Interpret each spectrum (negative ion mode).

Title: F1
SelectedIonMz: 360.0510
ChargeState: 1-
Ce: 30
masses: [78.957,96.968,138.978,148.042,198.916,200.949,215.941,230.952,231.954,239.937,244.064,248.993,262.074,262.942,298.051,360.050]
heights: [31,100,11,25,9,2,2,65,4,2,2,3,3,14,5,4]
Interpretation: Reads as inorganic or metal-containing ion. Estimated probability 0.80. It comes off at 106 s.

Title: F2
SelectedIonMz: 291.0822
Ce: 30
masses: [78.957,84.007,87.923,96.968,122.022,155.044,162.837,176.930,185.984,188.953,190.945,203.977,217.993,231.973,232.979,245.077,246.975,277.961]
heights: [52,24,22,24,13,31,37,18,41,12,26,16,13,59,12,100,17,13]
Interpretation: The ion is C10H15N2O8-. Some main peaks are unassigned, so the spectrum may be mixed. It comes off at 106 s.

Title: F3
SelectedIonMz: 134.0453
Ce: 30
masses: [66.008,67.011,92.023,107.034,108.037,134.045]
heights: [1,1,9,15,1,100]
ion: [null,null,null,"C3H7O4- (loss of HCN)",null,"C4H8NO4- precursor"]
Interpretation: The ion is C4H8NO4-. This scan alone may not settle the call. Estimated probability 0.93. It comes off at 107 s.

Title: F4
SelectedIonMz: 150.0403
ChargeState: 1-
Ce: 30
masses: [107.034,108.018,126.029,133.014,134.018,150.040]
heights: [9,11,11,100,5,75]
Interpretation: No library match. Formula: undetermined. Neutral losses: NH3 to 133.014. It comes off at 108 s.

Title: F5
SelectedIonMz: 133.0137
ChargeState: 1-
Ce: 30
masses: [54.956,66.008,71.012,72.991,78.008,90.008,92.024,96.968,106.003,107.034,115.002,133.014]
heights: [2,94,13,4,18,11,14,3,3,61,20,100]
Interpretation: The ion is C4H5O5-. Some main peaks are unassigned, so the spectrum may be mixed. It comes off at 108 s.

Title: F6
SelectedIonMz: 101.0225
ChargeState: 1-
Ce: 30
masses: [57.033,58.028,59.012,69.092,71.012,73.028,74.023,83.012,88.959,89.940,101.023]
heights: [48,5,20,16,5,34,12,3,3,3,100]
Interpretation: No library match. Formula: undetermined. Neutral losses: CO to 73.028, C2H2O to 59.012, CO2 to 57.033. It comes off at 108 s.

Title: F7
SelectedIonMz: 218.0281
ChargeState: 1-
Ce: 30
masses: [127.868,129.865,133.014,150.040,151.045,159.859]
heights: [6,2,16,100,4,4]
ion: [null,null,null,"C5H4N5O- (loss of CHNaO2)",null,null]
Interpretation: Best ion formula, uncertain: C6H5N5NaO3-. This ion alone may not settle the call. Estimated probability 0.54. It comes off at 109 s.

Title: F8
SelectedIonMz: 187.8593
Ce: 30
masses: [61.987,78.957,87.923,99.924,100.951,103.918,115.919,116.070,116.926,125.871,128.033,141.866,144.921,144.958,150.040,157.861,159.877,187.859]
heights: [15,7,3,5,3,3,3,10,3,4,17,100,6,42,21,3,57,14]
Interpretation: Reads as inorganic or metal-containing ion. Estimated probability 0.80. The spectrum may be mixed. It comes off at 109 s.

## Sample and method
Organism: Homo sapiens
Material: colorectal cancer cells
Time: 72 h pyruvate deprivation
Strain: RKO
Method: negative mode, HSS T3 reversed phase
Treatment: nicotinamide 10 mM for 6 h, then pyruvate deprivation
Genotype: SIRT3 knockdown (shSIRT3)
Study: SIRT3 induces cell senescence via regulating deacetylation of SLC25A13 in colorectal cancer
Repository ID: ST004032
